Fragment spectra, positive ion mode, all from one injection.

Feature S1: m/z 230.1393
[[42.0342,0.119] C2H4N+ loss of C10H12N4; [43.0539,0.032] C3H7+ loss of C9H9N5; [82.0645,0.019] C5H8N+ loss of C7H8N4; [83.0598,0.094] C4H7N2+ loss of C8H9N3; [85.1008,0.059] C6H13+ loss of C6H3N5; [107.0858,0.055] C8H11+ loss of C4H5N5; [124.0858,0.236] C6H10N3+ loss of C6H6N2; [143.0897,0.039]; [148.0887,0.063]; [149.0811,0.032] C7H9N4+ loss of C5H7N; [172.0782,0.014]; [188.0798,0.053]; [189.1112,0.012]; [212.2133,0.035]; [212.2359,0.012]; [213.1164,0.013]; [230.1394,1.000] precursor]
Assignment: Composition C12H16N5+; not identified further. Class: Diazines. This scan alone may not settle the call. Confidence 0.92. Elutes at 2612 s.

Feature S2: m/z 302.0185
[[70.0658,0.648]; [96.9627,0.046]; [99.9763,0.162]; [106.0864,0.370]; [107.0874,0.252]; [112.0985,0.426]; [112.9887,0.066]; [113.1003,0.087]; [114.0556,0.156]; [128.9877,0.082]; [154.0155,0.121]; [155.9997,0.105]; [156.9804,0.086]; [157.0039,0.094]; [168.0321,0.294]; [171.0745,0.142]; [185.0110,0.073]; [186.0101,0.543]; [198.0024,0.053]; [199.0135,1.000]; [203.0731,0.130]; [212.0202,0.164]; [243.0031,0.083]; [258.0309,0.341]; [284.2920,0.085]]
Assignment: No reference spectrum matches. Formula: undetermined. Low-mass fragments fit 114.0556 C5H8NO2+, 70.0658 C4H8N+. Elutes at 2591 s.

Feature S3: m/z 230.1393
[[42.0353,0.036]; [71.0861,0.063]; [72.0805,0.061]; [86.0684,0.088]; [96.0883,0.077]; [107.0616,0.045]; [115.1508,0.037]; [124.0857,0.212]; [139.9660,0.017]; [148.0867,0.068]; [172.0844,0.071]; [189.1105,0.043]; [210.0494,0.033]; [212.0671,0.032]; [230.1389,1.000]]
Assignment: Composition C12H16N5+; not identified further. This scan alone may not settle the call. Elutes at 2578 s.

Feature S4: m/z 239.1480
[[45.0338,1.000] C2H5O+ loss of C8H18O5; [89.0596,0.398] C4H9O2+ loss of C6H14O4; [92.0566,0.048]; [101.0918,0.055]; [113.0555,0.072]; [121.0992,0.048]; [123.0788,0.066]; [154.1576,0.097]; [177.1633,0.134]]
Assignment: C10H23O6+; most likely C10H22O6 as [M+H]+. No structure assigned. This scan alone may not settle the call. Confidence 0.92. Elutes at 2594 s.
Structure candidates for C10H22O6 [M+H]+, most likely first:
pentaethylene glycol, OCCOCCOCCOCCOCCO: 46%
none of these: 54%

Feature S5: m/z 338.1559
[[57.0689,0.082] C4H9+; [58.0640,0.165] C3H8N+; [69.0708,0.354] C5H9+; [70.0670,0.158]; [71.0844,0.224] C5H11+; [83.0837,0.092]; [89.0571,0.125]; [95.0822,0.150]; [97.1005,0.286] C7H13+; [100.1115,0.110] C6H14N+; [121.1008,0.167] C9H13+; [125.0921,0.080]; [135.1157,0.086] C10H15+; [139.1109,0.097] C9H15O+ loss of C3H9N3O7; [146.0805,0.121] C6H12NO3+ loss of C6H12N2O5; [151.1489,0.094] C11H19+ loss of CH5N3O8; [159.0735,0.189]; [184.1671,0.124]; [211.1071,0.109] C10H15N2O3+ loss of C2H9NO5; [237.0866,1.000] C11H13N2O4+ loss of CH11NO4; [254.1104,0.158]; [267.0920,0.100]; [284.0550,0.088]; [285.1049,0.125]; [296.1479,0.127]; [303.1134,0.136]; [303.2988,0.163]; [321.3200,0.101]]
Assignment: C12H24N3O8+; most likely C12H23N3O8 as [M+H]+. No structure assigned. This scan alone may not settle the call. Confidence 0.87. Elutes at 2584 s.
Structure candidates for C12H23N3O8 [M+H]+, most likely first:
NC(=O)NCCCC(NCC(=O)C(O)C(O)C(O)CO)C(=O)O (in silico): 10%
none of these: 90%

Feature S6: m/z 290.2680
[[43.0531,0.032] C3H7+; [60.0437,0.033] C2H6NO+; [71.0849,0.098] C5H11+; [74.0602,0.031] C3H8NO+; [84.9587,0.076]; [86.0579,0.054]; [88.0756,0.057] C4H10NO+; [100.1111,0.041] C6H14N+ loss of C10H22O3; [106.0868,0.048] C4H12NO2+ loss of C12H24O; [117.0618,0.049]; [122.0810,0.215] C4H12NO3+ loss of C12H24; [124.0755,0.065]; [127.0684,0.023]; [127.0853,0.072]; [128.9480,0.049]; [129.0627,0.027]; [130.0512,0.069]; [133.0598,0.029]; [169.0838,0.031]; [186.9974,0.029]; [190.0920,0.050]; [206.1382,0.084]; [242.2470,0.344] C15H32NO+ loss of CH4O2; [243.2468,0.034]; [262.1619,0.040]; [272.1423,0.060]; [272.2558,0.029] C16H34NO2+ loss of H2O; [290.2673,1.000] precursor]
Assignment: Ion formula probably C16H36NO3+. Confidence 0.87. Elutes at 2584 s.
Structure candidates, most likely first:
hydroxyhexadecanoate, CCCCCCCCCCCCCCC(O)C(=O)O as [M+NH4]+: 11%
N,N-bis(2-hydroxyethyl)dodecan-1-amine oxide, CCCCCCCCCCCC[N+]([O-])(CCO)CCO as [M+H]+: 4%
none of these: 85%

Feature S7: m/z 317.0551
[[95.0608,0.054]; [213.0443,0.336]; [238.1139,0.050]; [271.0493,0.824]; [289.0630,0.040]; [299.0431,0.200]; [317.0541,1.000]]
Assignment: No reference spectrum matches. Tentative formulas, best first: C10H13N4O6S+ 0.25. Mass differences fit H2O to 299.0431, CH2O2 to 271.0493. Low-mass fragments fit 95.0608 C5H7N2+. Elutes at 2597 s.

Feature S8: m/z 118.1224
[[44.0499,0.435] C2H6N+ loss of C4H10O; [45.0340,0.271] C2H5O+ loss of C4H11N; [58.0654,0.889] C3H8N+ loss of C3H8O; [59.0732,1.000]; [72.0808,0.508] C4H10N+ loss of C2H6O; [74.0963,0.160] C4H12N+ loss of C2H4O; [100.1120,0.212] C6H14N+ loss of H2O; [118.1222,0.071] precursor]
Assignment: [M+H]+ of C6H15NO, probably N,N-Diethylethanolamine, CCN(CC)CCO. Class: Organonitrogen compounds. Confidence 0.80. Elutes at 2604 s.
Structure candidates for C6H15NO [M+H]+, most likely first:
N,N-Diethylethanolamine, CCN(CC)CCO: 80%
none of these: 20%

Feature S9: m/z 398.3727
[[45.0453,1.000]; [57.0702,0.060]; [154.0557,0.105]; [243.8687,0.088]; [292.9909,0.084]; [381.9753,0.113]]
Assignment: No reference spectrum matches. Tentative formulas, best first: C23H48N3O2+ 0.17. Low-mass fragments fit 57.0702 C4H9+. Elutes at 2602 s.

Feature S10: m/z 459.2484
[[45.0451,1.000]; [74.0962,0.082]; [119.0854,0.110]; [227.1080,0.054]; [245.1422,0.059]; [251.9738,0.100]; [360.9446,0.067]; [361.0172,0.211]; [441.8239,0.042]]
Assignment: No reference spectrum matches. Formula: undetermined. Low-mass fragments fit 119.0854 C9H11+, 74.0962 C4H12N+. Elutes at 2574 s.

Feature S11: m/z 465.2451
[[45.0438,0.065]; [120.0807,0.351] C8H10N+; [129.1028,0.099] C6H13N2O+; [130.0819,0.053]; [147.1122,0.050] C6H15N2O2+; [172.0709,0.259] C6H10N3O3+; [173.0734,0.019]; [196.1375,0.024]; [222.0889,0.028]; [237.9989,0.016]; [238.1186,0.016] C11H16N3O3+; [244.1452,0.033]; [259.0016,0.017]; [274.1091,0.053] C18H14N2O+•; [294.1842,0.145]; [303.1426,0.015]; [319.0666,0.014]; [319.1443,0.103]; [320.1177,0.017]; [351.2006,0.157]; [377.9207,0.056]; [432.0521,0.015]; [445.0088,0.059]; [446.9016,0.035]; [448.2170,0.090] C21H30N5O6+ loss of NH3; [465.2450,1.000] precursor]
Assignment: C21H33N6O6+; most likely C21H32N6O6 as [M+H]+. No structure assigned. Confidence 0.74. Elutes at 2619 s.
Structure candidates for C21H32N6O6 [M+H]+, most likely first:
NCCCCC(NC(=O)C(Cc1ccccc1)NC(=O)C(CCC(N)=O)NC(N)=O)C(=O)O (in silico): 8%
NCCCCC(NC(=O)C(Cc1ccccc1)NC(=O)CNC(=O)C(N)CC(N)=O)C(=O)O (in silico): 4%
NCCCCC(NC(=O)C(Cc1ccccc1)NC(=O)C(CC(N)=O)NC(=O)CN)C(=O)O (in silico): 3%
none of these: 85%

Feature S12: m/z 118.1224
[[44.0501,0.461] C2H6N+ loss of C4H10O; [45.0337,0.104] C2H5O+ loss of C4H11N; [58.0654,0.880] C3H8N+ loss of C3H8O; [59.0732,1.000]; [72.0809,0.332] C4H10N+ loss of C2H6O; [74.0968,0.153] C4H12N+ loss of C2H4O; [100.1117,0.229] C6H14N+ loss of H2O; [118.1221,0.197] precursor]
Assignment: [M+H]+ of C6H15NO, probably N,N-Diethylethanolamine, CCN(CC)CCO. Class: Organonitrogen compounds. Confidence 0.80. Elutes at 2573 s.
Structure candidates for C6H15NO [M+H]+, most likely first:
N,N-Diethylethanolamine, CCN(CC)CCO: 80%
none of these: 20%

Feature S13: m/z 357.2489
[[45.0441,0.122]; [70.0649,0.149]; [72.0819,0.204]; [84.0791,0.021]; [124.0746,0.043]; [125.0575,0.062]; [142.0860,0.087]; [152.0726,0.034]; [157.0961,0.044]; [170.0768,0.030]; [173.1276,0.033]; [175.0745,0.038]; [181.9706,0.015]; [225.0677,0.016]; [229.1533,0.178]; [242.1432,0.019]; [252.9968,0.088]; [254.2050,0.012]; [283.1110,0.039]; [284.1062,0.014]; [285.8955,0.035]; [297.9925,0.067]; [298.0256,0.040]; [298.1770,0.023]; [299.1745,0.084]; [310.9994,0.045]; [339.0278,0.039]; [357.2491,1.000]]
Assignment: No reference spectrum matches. Formula: undetermined. Mass differences fit C3H9N to 298.1770. Low-mass fragments fit 70.0649 C4H8N+. Elutes at 2596 s.

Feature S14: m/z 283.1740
[[45.0341,1.000] C2H5O+; [55.0537,0.086] C4H7+; [89.0591,0.599] C4H9O2+ loss of C8H18O5; [133.0832,0.126]; [177.0860,0.128]]
Assignment: Tentatively Hexaethylene glycol, OCCOCCOCCOCCOCCOCCO (C12H26O7, [M+H]+). Class: Organooxygen compounds. Confidence 0.69. Elutes at 2600 s.
Structure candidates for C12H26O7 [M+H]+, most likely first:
Hexaethylene glycol, OCCOCCOCCOCCOCCOCCO: 69%
none of these: 31%

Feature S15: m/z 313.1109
[[91.0537,0.159] C7H7+; [111.0422,0.046] C4H8NaO2+; [113.0696,0.054] C5H9N2O+; [123.1146,0.224]; [123.1541,0.018]; [124.0326,0.122]; [138.0645,0.136]; [150.0605,0.100]; [164.8678,0.026]; [165.0817,0.010]; [180.0726,0.018] C6H11N3NaO2+ loss of C4H7NO4; [181.0723,0.034] C7H9N4O2+ loss of C3H9NaO4; [211.1210,0.010]; [213.1143,0.065]; [213.1461,0.012]; [222.9922,0.112]; [225.1339,0.071]; [251.1056,0.105]; [254.0952,0.049]; [255.1041,0.104] C8H16N4NaO4+ loss of C2H2O2; [268.0886,0.109] C9H15N3NaO5+ loss of CH3NO; [269.1203,0.076] C9H18N4NaO4+ loss of CO2; [271.1622,0.047]; [313.1120,1.000] precursor]
Assignment: C10H18N4NaO6+; most likely C10H18N4O6 as [M+Na]+. No structure assigned. Class: Carboxylic acids and derivatives. Another ion of the same compound would help confirm this. Confidence 0.88. Elutes at 2580 s.

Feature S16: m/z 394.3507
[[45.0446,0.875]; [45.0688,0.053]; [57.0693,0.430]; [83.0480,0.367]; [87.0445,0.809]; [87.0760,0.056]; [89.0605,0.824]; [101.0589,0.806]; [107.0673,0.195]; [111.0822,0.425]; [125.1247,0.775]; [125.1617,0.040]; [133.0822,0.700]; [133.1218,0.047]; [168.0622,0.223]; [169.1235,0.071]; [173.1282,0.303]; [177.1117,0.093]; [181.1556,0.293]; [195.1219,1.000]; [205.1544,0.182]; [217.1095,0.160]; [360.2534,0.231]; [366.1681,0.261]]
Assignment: Ion formula probably C21H48NO5+. The call may need more than this one scan. Elutes at 2575 s.

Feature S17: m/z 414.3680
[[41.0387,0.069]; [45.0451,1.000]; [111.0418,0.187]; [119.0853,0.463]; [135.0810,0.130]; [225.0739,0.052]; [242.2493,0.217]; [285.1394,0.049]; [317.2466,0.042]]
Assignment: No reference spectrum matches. Tentative formulas, best first: C23H48N3O3+ 0.48. Low-mass fragments fit 135.0810 C9H11O+, 119.0853 C9H11+, 41.0387 C3H5+. Elutes at 2604 s.

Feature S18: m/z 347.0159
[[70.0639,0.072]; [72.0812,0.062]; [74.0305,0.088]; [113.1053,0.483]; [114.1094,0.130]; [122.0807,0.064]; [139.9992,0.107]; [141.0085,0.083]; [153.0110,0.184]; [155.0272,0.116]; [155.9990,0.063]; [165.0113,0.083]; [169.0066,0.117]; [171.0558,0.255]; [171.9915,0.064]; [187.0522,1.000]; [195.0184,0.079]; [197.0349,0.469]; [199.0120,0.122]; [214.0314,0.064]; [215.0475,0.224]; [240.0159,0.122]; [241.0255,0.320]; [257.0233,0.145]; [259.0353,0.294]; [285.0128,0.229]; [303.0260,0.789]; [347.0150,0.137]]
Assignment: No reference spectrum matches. Formula: undetermined. Mass differences fit CO2 to 303.0260. Low-mass fragments fit 122.0807 C4H12NO3+, 72.0812 C4H10N+, 70.0639 C4H8N+. Elutes at 2577 s.

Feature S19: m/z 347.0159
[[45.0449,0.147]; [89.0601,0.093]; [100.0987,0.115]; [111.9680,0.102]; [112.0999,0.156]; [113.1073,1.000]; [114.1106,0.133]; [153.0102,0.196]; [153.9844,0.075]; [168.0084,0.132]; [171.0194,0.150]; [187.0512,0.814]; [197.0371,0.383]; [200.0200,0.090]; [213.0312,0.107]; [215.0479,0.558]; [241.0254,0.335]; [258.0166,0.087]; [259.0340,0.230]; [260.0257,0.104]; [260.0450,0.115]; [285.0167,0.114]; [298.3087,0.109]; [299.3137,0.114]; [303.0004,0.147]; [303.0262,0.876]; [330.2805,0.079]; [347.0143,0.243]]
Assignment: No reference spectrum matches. Formula: undetermined. Mass differences fit CO2 to 303.0262. Low-mass fragments fit 113.1073 C6H13N2+, 89.0601 C4H9O2+. Elutes at 2610 s.

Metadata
Sample origin: Homo sapiens
Mass spectrometer: 6545 Q-TOF LC/MS
Dose: 5 uL injection
Data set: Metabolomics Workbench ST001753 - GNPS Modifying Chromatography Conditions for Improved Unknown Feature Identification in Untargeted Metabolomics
